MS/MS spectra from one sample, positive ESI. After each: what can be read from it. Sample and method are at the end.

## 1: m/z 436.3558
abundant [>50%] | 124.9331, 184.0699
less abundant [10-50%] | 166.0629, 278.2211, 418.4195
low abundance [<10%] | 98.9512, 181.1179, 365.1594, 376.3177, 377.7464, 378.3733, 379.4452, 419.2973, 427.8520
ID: Composition C23H51NO4P+; not identified further. A better scan would help confirm this. Some main peaks are unassigned, so the spectrum may be mixed. RT = 9.4 min

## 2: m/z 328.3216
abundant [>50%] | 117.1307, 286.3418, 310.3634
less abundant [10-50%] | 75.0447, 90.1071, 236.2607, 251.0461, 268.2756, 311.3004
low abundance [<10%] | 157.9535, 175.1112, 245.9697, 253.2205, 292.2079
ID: Best ion formula, uncertain: C20H42NO2+. Some main peaks are unassigned, so the spectrum may be mixed. RT = 9.5 min

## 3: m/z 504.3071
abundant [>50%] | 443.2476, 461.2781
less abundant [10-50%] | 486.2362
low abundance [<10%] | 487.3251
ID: Best ion formula, uncertain: C23H48NNaO7P+. A better scan would help confirm this. Some main peaks are unassigned, so the spectrum may be mixed. RT = 9.5 min

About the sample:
Species: Homo sapiens
Instrument: LTQ Orbitrap Velos
Study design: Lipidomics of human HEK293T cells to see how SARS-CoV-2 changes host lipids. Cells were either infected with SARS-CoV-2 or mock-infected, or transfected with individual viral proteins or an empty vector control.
Sample metadata: strain: HEK293T; time: 48 h; treatment: viral protein NSP1 plasmid; material: cells
Title: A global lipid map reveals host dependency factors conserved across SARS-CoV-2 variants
